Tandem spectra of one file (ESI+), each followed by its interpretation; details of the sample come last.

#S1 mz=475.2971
419.2349 : 17.7 [C24H36O4P+ (C4H8 lost)], 363.1721 : 100.0 [C20H28O4P+ (C8H16 lost)], 307.1093 : 71.8 [C16H20O4P+ (C12H24 lost)], 251.0469 : 72.9 [C12H12O4P+]
Best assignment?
Tentatively bis(2,4-ditert-butylphenyl) hydrogen phosphate, CC(C)(C)c1ccc(OP(=O)(O)Oc2ccc(C(C)(C)C)cc2C(C)(C)C)c(C(C)(C)C)c1 (C28H43O4P, [M+H]+). Likely class: Organic phosphoric acids and derivatives. RT 347 s.
Chance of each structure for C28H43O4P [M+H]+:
- bis(2,4-ditert-butylphenyl) hydrogen phosphate, CC(C)(C)c1ccc(OP(=O)(O)Oc2ccc(C(C)(C)C)cc2C(C)(C)C)c(C(C)(C)C)c1: 0.59
- other: 0.41

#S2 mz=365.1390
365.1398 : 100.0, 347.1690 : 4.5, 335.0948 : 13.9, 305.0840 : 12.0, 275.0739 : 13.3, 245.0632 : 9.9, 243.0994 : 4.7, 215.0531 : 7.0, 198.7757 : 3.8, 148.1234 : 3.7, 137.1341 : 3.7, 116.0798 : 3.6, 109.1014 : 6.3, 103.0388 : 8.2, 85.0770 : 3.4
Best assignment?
No annotation. RT 362 s.

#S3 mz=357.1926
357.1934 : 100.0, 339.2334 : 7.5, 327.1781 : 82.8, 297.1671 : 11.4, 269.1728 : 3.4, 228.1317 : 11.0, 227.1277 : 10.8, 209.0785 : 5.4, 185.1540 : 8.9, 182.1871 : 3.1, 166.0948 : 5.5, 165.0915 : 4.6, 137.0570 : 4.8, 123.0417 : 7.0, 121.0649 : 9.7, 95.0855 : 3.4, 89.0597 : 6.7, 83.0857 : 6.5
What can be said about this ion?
Not annotated. RT 360 s.

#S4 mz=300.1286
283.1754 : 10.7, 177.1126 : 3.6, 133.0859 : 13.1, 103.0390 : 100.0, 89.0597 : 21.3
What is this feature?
Tentative formulas, best first: C10H22NO9+ (81% of fragment height). If C10H22NO9+: peaks explained: 133.0859 C6H13O3+, 103.0390 C4H7O3+, 89.0597 C4H9O2+. RT 373 s.

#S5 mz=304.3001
304.2999 : 100.0 [C21H38N+ precursor], 287.3369 : 1.1, 280.0516 : 1.2, 272.0187 : 1.1, 212.2374 : 21.6 [C14H30N+ (C7H8 lost)], 91.0543 : 35.8 [C7H7+], 80.0496 : 1.6 [C5H6N+]
Best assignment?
Likely formula C21H38N ([M]+, ion C21H38N+). Likely class: Benzene and substituted derivatives. RT 338 s.
Chance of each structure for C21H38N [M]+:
- Benzododecinium, CCCCCCCCCCCC[N+](C)(C)Cc1ccccc1: 0.30
- benzyl-dodecan-2-yl-dimethylazanium, CCCCCCCCCCC(C)[N+](C)(C)Cc1ccccc1: 0.05
- other: 0.65

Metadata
Acquired on: Q Exactive
Run type: blank
Data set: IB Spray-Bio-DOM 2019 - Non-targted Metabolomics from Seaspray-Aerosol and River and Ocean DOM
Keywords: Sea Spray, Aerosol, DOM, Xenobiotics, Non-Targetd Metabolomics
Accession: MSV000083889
